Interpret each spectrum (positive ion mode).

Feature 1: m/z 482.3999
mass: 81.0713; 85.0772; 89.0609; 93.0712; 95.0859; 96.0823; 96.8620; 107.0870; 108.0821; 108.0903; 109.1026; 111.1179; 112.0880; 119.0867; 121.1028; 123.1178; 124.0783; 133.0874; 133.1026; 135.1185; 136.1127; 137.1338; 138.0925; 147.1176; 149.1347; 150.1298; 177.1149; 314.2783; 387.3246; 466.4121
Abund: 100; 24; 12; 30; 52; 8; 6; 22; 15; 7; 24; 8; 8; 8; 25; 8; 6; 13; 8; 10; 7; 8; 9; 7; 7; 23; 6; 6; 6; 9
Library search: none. No formula scored well. By mass alone: 147.1176 C11H15+, 136.1127 C9H14N+, 95.0859 C7H11+. RT = 407 s

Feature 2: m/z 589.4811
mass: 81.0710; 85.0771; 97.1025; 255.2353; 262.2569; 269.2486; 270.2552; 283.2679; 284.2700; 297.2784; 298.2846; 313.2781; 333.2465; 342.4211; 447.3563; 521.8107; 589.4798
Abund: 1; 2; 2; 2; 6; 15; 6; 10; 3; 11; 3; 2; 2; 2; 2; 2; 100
Ion formula C35H66NaO5+; adduct and structure open. Another ion of the same compound would help confirm this. RT = 416 s

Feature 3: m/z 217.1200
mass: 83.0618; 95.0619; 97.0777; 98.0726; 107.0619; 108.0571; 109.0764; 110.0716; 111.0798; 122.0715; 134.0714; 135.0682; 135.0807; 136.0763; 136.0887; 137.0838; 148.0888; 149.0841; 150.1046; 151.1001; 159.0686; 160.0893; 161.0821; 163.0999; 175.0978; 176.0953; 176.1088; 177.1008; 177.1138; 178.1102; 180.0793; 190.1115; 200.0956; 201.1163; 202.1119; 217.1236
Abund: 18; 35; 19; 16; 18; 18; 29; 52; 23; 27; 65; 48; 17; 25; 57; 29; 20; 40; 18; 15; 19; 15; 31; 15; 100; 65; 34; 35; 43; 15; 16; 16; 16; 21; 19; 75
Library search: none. No formula scored well. By mass alone: 135.0807 C9H11O+, 134.0714 C7H8N3+, 109.0764 C6H9N2+. RT = 408 s

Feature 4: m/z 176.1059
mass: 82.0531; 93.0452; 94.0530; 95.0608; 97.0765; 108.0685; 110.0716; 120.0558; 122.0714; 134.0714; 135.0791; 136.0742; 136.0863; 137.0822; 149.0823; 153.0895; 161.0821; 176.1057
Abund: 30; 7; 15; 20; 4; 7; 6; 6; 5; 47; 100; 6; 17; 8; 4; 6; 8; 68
Tentative composition C11H14NO+. A better scan would help confirm this. RT = 412 s

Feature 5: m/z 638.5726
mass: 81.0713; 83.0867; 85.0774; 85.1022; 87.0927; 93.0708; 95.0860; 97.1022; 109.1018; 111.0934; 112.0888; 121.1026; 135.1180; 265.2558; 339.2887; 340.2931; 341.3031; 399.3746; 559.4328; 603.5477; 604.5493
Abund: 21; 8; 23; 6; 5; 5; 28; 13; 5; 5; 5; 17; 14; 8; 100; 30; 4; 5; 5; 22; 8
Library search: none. No formula scored well. By mass alone: 109.1018 C8H13+, 95.0860 C7H11+. RT = 408 s

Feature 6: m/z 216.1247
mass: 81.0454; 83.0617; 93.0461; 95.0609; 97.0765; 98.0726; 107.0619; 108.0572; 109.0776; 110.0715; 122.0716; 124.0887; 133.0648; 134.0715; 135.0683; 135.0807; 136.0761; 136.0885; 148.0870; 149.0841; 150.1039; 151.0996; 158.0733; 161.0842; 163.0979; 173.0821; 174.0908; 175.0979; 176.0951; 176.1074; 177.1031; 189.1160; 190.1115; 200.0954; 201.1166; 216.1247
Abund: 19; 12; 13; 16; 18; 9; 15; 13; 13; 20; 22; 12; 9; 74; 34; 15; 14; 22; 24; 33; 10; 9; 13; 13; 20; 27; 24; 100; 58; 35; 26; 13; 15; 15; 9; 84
Tentative composition C11H14N5+. This spectrum alone may not be enough to confirm it. RT = 410 s

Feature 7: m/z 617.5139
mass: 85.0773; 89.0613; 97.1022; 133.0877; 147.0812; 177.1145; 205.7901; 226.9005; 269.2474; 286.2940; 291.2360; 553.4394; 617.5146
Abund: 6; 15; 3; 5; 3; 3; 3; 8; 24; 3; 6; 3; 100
Ion formula C39H69O5+; adduct and structure open. RT = 409 s

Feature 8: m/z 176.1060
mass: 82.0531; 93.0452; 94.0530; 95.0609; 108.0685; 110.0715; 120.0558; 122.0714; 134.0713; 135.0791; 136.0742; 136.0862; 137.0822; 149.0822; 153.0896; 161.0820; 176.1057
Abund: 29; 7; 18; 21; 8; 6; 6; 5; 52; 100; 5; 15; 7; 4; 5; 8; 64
Tentative composition C11H14NO+. A better scan would help confirm this. RT = 406 s

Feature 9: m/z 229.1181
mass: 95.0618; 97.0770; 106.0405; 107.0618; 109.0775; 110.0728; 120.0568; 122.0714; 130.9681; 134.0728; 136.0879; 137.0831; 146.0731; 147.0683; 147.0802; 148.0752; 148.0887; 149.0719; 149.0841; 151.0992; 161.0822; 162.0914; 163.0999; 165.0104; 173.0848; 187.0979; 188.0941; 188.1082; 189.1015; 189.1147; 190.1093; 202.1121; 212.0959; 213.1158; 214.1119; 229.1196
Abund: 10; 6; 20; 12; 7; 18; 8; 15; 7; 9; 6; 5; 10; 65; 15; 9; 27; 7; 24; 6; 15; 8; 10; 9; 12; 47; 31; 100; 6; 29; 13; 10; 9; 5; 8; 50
Tentative composition C11H13N6+. This spectrum alone may not be enough to confirm it. RT = 416 s

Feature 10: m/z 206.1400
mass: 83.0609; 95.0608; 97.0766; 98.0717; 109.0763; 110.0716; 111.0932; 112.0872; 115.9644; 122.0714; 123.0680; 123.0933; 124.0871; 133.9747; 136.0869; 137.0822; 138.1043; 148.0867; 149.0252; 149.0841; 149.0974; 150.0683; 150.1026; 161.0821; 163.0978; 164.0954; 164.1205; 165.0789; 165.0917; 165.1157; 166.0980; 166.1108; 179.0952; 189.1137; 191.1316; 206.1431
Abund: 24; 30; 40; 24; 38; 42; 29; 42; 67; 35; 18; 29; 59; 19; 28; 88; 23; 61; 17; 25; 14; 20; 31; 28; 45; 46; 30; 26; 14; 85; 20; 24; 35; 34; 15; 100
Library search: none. No formula scored well. Mass differences fit NH3 to 189.1137, C2H7N to 161.0821. By mass alone: 150.1026 C8H12N3+, 148.0867 C8H10N3+, 137.0822 C6H9N4+, 136.0869 C7H10N3+, 109.0763 C6H9N2+, 97.0766 C5H9N2+, 95.0608 C5H7N2+, 83.0609 C4H7N2+. RT = 414 s

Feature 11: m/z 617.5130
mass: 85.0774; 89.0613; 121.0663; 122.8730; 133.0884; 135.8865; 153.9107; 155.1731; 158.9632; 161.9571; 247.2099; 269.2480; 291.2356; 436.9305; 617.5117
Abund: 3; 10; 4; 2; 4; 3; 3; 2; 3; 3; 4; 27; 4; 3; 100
Tentative composition C39H69O5+. RT = 415 s

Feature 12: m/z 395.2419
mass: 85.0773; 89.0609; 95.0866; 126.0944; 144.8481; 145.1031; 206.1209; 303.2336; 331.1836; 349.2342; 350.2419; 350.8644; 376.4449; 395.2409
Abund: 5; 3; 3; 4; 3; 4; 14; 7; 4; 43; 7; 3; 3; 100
ann: -; -; C7H11+; -; -; -; -; C20H31O2+; -; C19H34NaO4+; -; -; -; precursor
Tentative composition C20H36NaO6+. RT = 417 s

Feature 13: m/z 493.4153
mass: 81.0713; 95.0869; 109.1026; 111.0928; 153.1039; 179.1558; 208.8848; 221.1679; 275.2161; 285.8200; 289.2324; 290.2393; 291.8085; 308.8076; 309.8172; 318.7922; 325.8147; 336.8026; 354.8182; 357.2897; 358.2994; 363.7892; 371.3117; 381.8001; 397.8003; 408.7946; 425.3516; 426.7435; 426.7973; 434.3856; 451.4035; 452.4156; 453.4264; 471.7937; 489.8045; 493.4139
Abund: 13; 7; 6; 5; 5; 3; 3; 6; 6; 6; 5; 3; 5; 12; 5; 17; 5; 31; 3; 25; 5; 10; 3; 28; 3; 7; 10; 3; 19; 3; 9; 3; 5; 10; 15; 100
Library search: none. No formula scored well. Mass differences fit C2H2O to 451.4035, C5H8 to 425.3516. RT = 414 s

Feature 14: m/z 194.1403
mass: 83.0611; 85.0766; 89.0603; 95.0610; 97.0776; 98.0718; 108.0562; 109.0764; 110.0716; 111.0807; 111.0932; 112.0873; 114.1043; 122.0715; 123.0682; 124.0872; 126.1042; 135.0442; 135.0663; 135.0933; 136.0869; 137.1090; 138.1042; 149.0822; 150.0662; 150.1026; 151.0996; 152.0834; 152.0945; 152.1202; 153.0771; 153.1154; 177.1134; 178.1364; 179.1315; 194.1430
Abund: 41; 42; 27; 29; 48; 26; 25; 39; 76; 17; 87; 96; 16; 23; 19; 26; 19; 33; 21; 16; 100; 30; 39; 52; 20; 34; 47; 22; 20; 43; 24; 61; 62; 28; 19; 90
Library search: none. No formula scored well. Mass differences fit NH3 to 177.1134, C3H6 to 152.0945, C2H7N to 149.0822, C3H9N to 135.0663. By mass alone: 150.1026 C8H12N3+, 149.0822 C7H9N4+, 136.0869 C7H10N3+, 109.0764 C6H9N2+, 95.0610 C5H7N2+, 89.0603 C4H9O2+, 85.0766 C4H9N2+, 83.0611 C4H7N2+. RT = 408 s

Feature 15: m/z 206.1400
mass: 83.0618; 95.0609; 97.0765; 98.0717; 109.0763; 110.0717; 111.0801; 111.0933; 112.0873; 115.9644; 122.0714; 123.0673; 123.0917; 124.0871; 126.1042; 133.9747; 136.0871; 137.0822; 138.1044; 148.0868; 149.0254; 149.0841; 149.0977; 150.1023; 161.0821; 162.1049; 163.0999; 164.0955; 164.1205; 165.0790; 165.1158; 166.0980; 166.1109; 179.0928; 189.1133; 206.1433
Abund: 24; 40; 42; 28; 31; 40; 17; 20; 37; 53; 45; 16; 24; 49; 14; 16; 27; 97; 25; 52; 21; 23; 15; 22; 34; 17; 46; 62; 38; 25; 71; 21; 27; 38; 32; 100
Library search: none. No formula scored well. Mass differences fit NH3 to 189.1133, C2H7N to 161.0821. By mass alone: 150.1023 C8H12N3+, 148.0868 C8H10N3+, 136.0871 C7H10N3+, 123.0917 C7H11N2+, 109.0763 C6H9N2+, 97.0765 C5H9N2+, 95.0609 C5H7N2+. RT = 408 s

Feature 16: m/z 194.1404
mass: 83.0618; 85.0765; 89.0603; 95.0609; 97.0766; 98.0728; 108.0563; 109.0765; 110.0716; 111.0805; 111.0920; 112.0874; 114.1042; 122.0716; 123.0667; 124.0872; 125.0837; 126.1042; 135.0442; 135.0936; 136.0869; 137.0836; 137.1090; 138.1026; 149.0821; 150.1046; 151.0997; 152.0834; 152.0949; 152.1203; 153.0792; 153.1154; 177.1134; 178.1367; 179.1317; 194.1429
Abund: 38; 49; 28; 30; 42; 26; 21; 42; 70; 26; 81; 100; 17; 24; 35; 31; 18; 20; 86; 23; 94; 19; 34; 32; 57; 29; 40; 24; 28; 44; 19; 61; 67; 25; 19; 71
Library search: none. No formula scored well. Mass differences fit NH3 to 177.1134, C2H7N to 149.0821. By mass alone: 138.1026 C7H12N3+, 136.0869 C7H10N3+, 111.0920 C6H11N2+, 109.0765 C6H9N2+, 97.0766 C5H9N2+, 95.0609 C5H7N2+, 89.0603 C4H9O2+, 85.0765 C4H9N2+. RT = 413 s

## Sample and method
Species: Homo sapiens
Acquired on: Q Exactive
Preparation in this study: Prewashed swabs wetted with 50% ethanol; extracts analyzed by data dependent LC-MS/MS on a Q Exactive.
Sample metadata: extract: 50% ethanol swab; material: skin and surface swab
Project: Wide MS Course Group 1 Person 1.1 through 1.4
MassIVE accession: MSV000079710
